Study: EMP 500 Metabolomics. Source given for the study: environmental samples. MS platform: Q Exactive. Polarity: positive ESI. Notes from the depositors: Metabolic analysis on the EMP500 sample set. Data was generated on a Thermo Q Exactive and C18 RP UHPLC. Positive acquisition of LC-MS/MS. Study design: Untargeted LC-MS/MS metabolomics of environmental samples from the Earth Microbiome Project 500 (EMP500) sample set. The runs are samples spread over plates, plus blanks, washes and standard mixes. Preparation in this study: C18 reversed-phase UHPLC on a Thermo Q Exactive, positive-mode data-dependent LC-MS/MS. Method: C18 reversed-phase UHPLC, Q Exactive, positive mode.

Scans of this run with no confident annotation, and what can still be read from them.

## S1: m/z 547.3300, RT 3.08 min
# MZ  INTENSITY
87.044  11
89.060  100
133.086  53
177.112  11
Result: [M+H]+ of C24H50O13, probably dodecaethylene glycol, OCCOCCOCCOCCOCCOCCOCCOCCOCCOCCOCCOCCO. Likely class: Organooxygen compounds. (p = 0.84).
Ranked candidates for C24H50O13 [M+H]+: dodecaethylene glycol, OCCOCCOCCOCCOCCOCCOCCOCCOCCOCCOCCOCCO, p=84%; none of these, p=16%
Annotated peaks: 87.044: C4H7O2+; 89.060: C4H9O2+ from *CCOCCO; 177.112: C8H17O4+ from *CCOCCOCCOCCO

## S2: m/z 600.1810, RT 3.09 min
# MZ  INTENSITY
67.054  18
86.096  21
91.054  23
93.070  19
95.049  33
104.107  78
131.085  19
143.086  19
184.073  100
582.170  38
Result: Candidate ion formulas, none certain: C40H26NO5+ (score 0.41, explains 97%). Mass differences fit H2O to 582.170. Small ions: 143.086 C11H11+, 131.085 C10H11+, 104.107 C5H14NO+, 95.049 C6H7O+, 93.070 C7H9+, 91.054 C7H7+, 86.096 C5H12N+, 67.054 C5H7+. Often a marker: 104.107 (choline), 91.054 (benzyl or tropylium); isomers are possible.

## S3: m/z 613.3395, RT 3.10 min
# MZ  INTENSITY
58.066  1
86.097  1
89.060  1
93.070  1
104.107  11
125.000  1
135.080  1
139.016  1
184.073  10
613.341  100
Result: Small ions: 135.080 C9H11O+, 104.107 C5H14NO+, 93.070 C7H9+, 89.060 C4H9O2+, 86.097 C5H12N+, 58.066 C3H8N+. Often a marker: 104.107 (choline); isomers are possible.

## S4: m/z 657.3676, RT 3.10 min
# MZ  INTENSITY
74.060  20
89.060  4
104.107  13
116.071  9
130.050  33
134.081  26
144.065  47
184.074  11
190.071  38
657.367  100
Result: Tentative composition C28H58NaO15+. This scan alone may not settle the call. Some main peaks are unassigned, so the spectrum may be mixed.

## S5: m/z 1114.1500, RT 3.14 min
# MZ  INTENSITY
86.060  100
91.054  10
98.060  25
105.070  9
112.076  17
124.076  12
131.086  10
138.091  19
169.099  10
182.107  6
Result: Small ions: 138.091 C8H12NO+, 131.086 C10H11+, 124.076 C7H10NO+, 112.076 C6H10NO+, 105.070 C8H9+, 98.060 C5H8NO+, 91.054 C7H7+, 86.060 C4H8NO+.

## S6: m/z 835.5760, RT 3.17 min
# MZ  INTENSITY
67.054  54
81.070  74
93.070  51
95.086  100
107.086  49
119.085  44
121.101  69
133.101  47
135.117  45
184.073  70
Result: Small ions: 135.117 C10H15+, 121.101 C9H13+, 119.085 C9H11+, 107.086 C8H11+, 95.086 C7H11+, 93.070 C7H9+, 81.070 C6H9+, 67.054 C5H7+.

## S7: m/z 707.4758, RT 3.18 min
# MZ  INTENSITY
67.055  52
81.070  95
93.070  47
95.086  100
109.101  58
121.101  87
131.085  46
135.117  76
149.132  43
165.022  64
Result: Candidate ion formulas, none certain: C39H68N2O7P+ (score 0.16, explains 100%). Small ions: 149.132 C11H17+, 135.117 C10H15+, 131.085 C10H11+, 121.101 C9H13+, 109.101 C8H13+, 95.086 C7H11+, 93.070 C7H9+, 81.070 C6H9+, 67.055 C5H7+.

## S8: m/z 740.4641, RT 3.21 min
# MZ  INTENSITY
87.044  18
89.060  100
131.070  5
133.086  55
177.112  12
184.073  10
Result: [M+NH4]+ of C32H66O17, probably HO-PEG16-OH, OCCOCCOCCOCCOCCOCCOCCOCCOCCOCCOCCOCCOCCOCCOCCOCCO. Likely class: Organooxygen compounds. (p = 0.83).
Ranked candidates for C32H66O17 [M+NH4]+: HO-PEG16-OH, OCCOCCOCCOCCOCCOCCOCCOCCOCCOCCOCCOCCOCCOCCOCCOCCO, p=83%; none of these, p=17%
Annotated peaks: 87.044: C4H7O2+; 89.060: C4H9O2+ from *CCOCCO; 131.070: C6H11O3+; 177.112: C8H17O4+ from *CCOCCOCCOCCO

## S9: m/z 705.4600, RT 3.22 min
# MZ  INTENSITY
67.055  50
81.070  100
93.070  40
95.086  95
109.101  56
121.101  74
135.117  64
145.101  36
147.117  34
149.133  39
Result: Candidate ion formulas, none certain: C40H65O10+ (score 0.11, explains 100%). Small ions: 149.133 C11H17+, 147.117 C11H15+, 145.101 C11H13+, 135.117 C10H15+, 121.101 C9H13+, 109.101 C8H13+, 95.086 C7H11+, 93.070 C7H9+, 81.070 C6H9+, 67.055 C5H7+.

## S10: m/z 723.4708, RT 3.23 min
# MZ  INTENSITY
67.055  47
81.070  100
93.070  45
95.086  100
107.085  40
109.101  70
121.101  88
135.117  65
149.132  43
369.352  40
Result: Candidate ion formulas, none certain: C40H67O11+ (score 0.11, explains 100%). Small ions: 149.132 C11H17+, 135.117 C10H15+, 121.101 C9H13+, 109.101 C8H13+, 107.085 C8H11+, 95.086 C7H11+, 93.070 C7H9+, 81.070 C6H9+, 67.055 C5H7+.

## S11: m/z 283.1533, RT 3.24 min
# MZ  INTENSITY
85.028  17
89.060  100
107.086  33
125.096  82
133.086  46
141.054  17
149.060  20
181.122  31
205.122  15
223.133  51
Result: Tentative composition C15H23O5+. (p = 0.68).
Annotated peaks: 85.028: C4H5O2+; 89.060: C4H9O2+; 107.086: C8H11+; 125.096: C8H13O+; 141.054: C7H9O3+; 149.060: C9H9O2+; 181.122: C11H17O2+; 205.122: C13H17O2+ (loss of C2H6O3); 223.133: C13H19O3+ (loss of C2H4O2)

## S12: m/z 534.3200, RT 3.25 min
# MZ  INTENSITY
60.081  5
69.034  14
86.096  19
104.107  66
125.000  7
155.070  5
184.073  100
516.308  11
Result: Probably PC 18:2, C26H48NO8P, as [M+H]+. (p = 0.87).
Annotated peaks: 60.081: C3H10N+; 69.034: C4H5O+; 86.096: C5H12N+; 104.107: C5H14NO+; 125.000: C2H6O4P+; 155.070: C8H11O3+; 184.073: C5H15NO4P+; 516.308: C26H47NO7P+ (loss of H2O)

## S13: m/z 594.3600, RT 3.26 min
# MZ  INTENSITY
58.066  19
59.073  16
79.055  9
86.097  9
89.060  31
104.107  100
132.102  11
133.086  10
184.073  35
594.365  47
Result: Candidate ion formulas, none certain: C30H53NNaO9+ (score 0.14, explains 97%). Small ions: 132.102 C6H14NO2+, 104.107 C5H14NO+, 89.060 C4H9O2+, 86.097 C5H12N+, 79.055 C6H7+, 58.066 C3H8N+. Often a marker: 104.107 (choline), 89.060 (polyethylene glycol unit); isomers are possible.

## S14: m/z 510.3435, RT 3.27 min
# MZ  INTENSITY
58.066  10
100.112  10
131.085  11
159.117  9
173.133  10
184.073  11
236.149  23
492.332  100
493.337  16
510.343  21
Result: Ion C28H48NO7+, likely [M+H]+ of C28H47NO7; structure open. This scan alone may not settle the call. (p = 0.71).
Annotated peaks: 58.066: C3H8N+; 100.112: C6H14N+; 131.085: C10H11+; 159.117: C12H15+; 173.133: C13H17+; 184.073: C9H12O4+•; 236.149: C10H22NO5+; 492.332: C28H46NO6+ (loss of H2O); 510.343: precursor

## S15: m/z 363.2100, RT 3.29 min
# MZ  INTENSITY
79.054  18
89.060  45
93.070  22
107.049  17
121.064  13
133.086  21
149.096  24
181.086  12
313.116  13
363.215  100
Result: Small ions: 149.096 C10H13O+, 107.049 C7H7O+, 93.070 C7H9+, 89.060 C4H9O2+, 79.054 C6H7+. Often a marker: 89.060 (polyethylene glycol unit); isomers are possible.

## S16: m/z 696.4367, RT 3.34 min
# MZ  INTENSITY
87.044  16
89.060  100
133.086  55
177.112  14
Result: [M+NH4]+ of C30H62O16, probably HO-PEG15-OH, OCCOCCOCCOCCOCCOCCOCCOCCOCCOCCOCCOCCOCCOCCOCCO. Likely class: Organooxygen compounds. (p = 0.89).
Ranked candidates for C30H62O16 [M+NH4]+: HO-PEG15-OH, OCCOCCOCCOCCOCCOCCOCCOCCOCCOCCOCCOCCOCCOCCOCCO, p=89%; none of these, p=11%
Annotated peaks: 87.044: C4H7O2+; 89.060: C4H9O2+ from *CCOCCO; 177.112: C8H17O4+ from *CCOCCOCCOCCO

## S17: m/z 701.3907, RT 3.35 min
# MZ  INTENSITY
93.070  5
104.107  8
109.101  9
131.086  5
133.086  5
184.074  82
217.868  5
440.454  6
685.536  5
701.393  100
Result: Small ions: 131.086 C10H11+, 109.101 C8H13+, 104.107 C5H14NO+, 93.070 C7H9+.

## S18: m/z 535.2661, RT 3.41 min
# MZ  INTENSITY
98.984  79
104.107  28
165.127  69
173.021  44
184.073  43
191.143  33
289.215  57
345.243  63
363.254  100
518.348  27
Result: Small ions: 165.127 C11H17O+, 104.107 C5H14NO+. Often a marker: 104.107 (choline); isomers are possible.

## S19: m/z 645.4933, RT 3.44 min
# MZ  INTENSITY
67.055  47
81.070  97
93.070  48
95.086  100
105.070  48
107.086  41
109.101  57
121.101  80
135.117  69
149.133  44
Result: Tentative composition C36H69O9+. Another ion of the same compound would help confirm this. (p = 0.75).
Annotated peaks: 67.055: C5H7+; 81.070: C6H9+; 93.070: C7H9+; 95.086: C7H11+; 105.070: C8H9+; 107.086: C8H11+; 109.101: C8H13+; 121.101: C9H13+; 135.117: C10H15+; 149.133: C11H17+

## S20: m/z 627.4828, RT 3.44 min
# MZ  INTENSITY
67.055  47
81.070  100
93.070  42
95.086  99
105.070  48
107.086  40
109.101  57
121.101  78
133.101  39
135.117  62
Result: Ion C36H67O8+, likely [M+H]+ of C36H66O8; structure open. (p = 0.84).
Annotated peaks: 67.055: C5H7+; 81.070: C6H9+; 93.070: C7H9+; 95.086: C7H11+; 105.070: C8H9+; 107.086: C8H11+; 109.101: C8H13+; 121.101: C9H13+; 135.117: C10H15+

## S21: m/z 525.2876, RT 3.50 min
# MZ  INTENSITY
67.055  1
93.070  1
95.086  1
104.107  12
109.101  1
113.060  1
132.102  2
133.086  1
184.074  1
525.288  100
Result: Composition C22H46NaO12+; not identified further. Another ion of the same compound would help confirm this.

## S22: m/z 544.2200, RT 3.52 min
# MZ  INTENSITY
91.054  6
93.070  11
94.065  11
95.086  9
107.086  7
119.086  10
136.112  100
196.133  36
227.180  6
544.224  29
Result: Candidate ion formulas, none certain: C28H34NO10+ (score 0.54, explains 97%); C25H38NO10S+ (score 0.31, explains 97%). If C28H34NO10+: peaks explained: 227.180 C17H23+, 196.133 C11H18NO2+, 136.112 C9H14N+, 119.086 C9H11+, 107.086 C8H11+, 95.086 C7H11+, 94.065 C6H8N+, 93.070 C7H9+, 91.054 C7H7+.

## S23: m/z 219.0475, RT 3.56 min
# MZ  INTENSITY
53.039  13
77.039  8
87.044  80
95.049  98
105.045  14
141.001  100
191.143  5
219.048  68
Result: [M+H]+ of C12H10O2S, probably Diphenylsulfone, O=S(=O)(c1ccccc1)c1ccccc1. Likely class: Benzene and substituted derivatives. This scan alone may not settle the call. (p = 0.84).
Ranked candidates for C12H10O2S [M+H]+: Diphenylsulfone, O=S(=O)(c1ccccc1)c1ccccc1, p=84%; none of these, p=16%
Annotated peaks: 53.039: C4H5+; 77.039: C6H5+ phenyl; 87.044: C4H7O2+; 95.049: C6H7O+; 141.001: C6H5O2S+ from *S(=O)(=O)c1ccccc1; 219.048: precursor

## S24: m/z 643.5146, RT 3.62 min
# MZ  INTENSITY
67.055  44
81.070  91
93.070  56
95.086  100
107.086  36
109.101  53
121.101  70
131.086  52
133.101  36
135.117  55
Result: Candidate ion formulas, none certain: C37H71O8+ (score 0.70, explains 96%); C38H67N4O4+ (score 0.12, explains 100%). The first would be C37H70O8 as [M+H]+. If C37H71O8+: main product ions: 135.117 C10H15+, 131.086 C10H11+, 121.101 C9H13+, 109.101 C8H13+, 107.086 C8H11+, 95.086 C7H11+, 93.070 C7H9+, 81.070 C6H9+, 67.055 C5H7+.

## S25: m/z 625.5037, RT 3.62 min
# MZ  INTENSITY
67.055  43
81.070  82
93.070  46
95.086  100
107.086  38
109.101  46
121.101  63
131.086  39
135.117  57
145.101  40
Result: Tentative composition C37H69O7+. (p = 0.66).
Annotated peaks: 67.055: C5H7+; 81.070: C6H9+; 93.070: C7H9+; 95.086: C7H11+; 107.086: C8H11+; 109.101: C8H13+; 121.101: C9H13+; 131.086: C10H11+; 135.117: C10H15+; 145.101: C11H13+

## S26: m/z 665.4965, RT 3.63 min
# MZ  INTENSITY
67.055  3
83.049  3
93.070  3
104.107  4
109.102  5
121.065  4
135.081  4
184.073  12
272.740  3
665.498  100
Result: Small ions: 135.081 C9H11O+, 121.065 C8H9O+, 109.102 C8H13+, 104.107 C5H14NO+, 93.070 C7H9+, 67.055 C5H7+. Often a marker: 104.107 (choline); isomers are possible.

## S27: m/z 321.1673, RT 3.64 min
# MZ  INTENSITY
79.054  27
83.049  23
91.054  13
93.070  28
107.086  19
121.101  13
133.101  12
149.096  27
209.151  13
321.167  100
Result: Ion C16H26NaO5+, likely [M+Na]+ of C16H26O5; structure open. (p = 0.82).
Annotated peaks: 79.054: C6H7+; 83.049: C5H7O+; 91.054: C7H7+; 93.070: C7H9+; 107.086: C8H11+; 121.101: C9H13+; 149.096: C10H13O+; 209.151: C11H22NaO2+; 321.167: precursor

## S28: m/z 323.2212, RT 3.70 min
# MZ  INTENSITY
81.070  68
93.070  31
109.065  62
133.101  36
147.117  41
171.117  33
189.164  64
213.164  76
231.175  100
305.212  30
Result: Tentative composition C19H31O4+. (p = 0.78).
Annotated peaks: 81.070: C6H9+; 93.070: C7H9+; 109.065: C7H9O+; 147.117: C11H15+; 171.117: C13H15+; 189.164: C14H21+; 213.164: C16H21+; 231.175: C16H23O+ (loss of C3H8O3); 305.212: C19H29O3+ (loss of H2O)

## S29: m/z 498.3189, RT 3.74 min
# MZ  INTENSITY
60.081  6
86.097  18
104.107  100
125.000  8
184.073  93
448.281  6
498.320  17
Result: A weak lead: LPC 15:0;O, C23H48NO8P, [M+H]+. (p = 0.88).
Annotated peaks: 60.081: C3H10N+; 86.097: C5H12N+; 104.107: C5H14NO+; 125.000: C2H6O4P+; 184.073: C5H15NO4P+; 448.281: C22H43NO6P+ (loss of CH6O2); 498.320: precursor

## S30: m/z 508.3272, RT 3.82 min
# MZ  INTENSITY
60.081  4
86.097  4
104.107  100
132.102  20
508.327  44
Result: [M+H]+ of C28H45NO7; probably CCC=CCC=CCC=CCC=CCC=CCC(=O)OCC(O)COC(OCC[N+](C)(C)C)C(=O)[O-] or a near isomer. (p = 0.70).
Ranked candidates for C28H45NO7 [M+H]+: CCC=CCC=CCC=CCC=CCC=CCC(=O)OCC(O)COC(OCC[N+](C)(C)C)C(=O)[O-], p=70%; none of these, p=30%
Annotated peaks: 60.081: C3H10N+; 86.097: C5H12N+; 104.107: C5H14NO+; 132.102: C6H14NO2+; 508.327: precursor

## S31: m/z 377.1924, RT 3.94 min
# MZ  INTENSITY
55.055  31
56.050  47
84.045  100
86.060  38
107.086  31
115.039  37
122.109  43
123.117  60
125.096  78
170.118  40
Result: Tentative composition C19H30NaO6+. This scan alone may not settle the call. (p = 0.79).
Annotated peaks: 55.055: C4H7+; 107.086: C8H11+; 115.039: C5H7O3+; 123.117: C9H15+; 125.096: C8H13O+

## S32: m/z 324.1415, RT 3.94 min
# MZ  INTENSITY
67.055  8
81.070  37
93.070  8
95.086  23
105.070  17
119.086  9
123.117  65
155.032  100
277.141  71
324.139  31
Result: Ion C14H23NNaO6+, likely [M+Na]+ of C14H23NO6; structure open. (p = 0.90).
Annotated peaks: 67.055: C5H7+; 81.070: C6H9+; 93.070: C7H9+; 95.086: C7H11+; 105.070: C8H9+; 119.086: C9H11+; 123.117: C9H15+; 155.032: C5H8NaO4+; 324.139: precursor

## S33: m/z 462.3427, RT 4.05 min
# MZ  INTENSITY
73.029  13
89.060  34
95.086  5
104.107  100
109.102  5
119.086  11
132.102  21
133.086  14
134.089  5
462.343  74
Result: [M+H]+ of C24H47NO7; a weak lead is LDGCC 14:0, CCCCCCCCCCCCCC(=O)OCC(O)COC(OCC[N+](C)(C)C)C(=O)[O-] or something close to it. This scan alone may not settle the call. (p = 0.58).
Ranked candidates for C24H47NO7 [M+H]+: LDGCC 14:0, CCCCCCCCCCCCCC(=O)OCC(O)COC(OCC[N+](C)(C)C)C(=O)[O-], p=58%; none of these, p=42%
Annotated peaks: 73.029: C3H5O2+; 95.086: C7H11+; 104.107: C5H14NO+; 109.102: C8H13+; 119.086: C9H11+; 132.102: C6H14NO2+; 462.343: precursor

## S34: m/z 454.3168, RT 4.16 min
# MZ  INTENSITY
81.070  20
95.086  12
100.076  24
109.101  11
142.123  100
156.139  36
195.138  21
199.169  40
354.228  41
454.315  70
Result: Ion C25H44NO6+, likely [M+H]+ of C25H43NO6; structure open. (p = 0.72).
Annotated peaks: 81.070: C6H9+; 95.086: C7H11+; 100.076: C5H10NO+; 109.101: C8H13+; 142.123: C8H16NO+; 156.139: C9H18NO+; 195.138: C12H19O2+; 199.169: C12H23O2+; 354.228: C19H32NO5+; 454.315: precursor
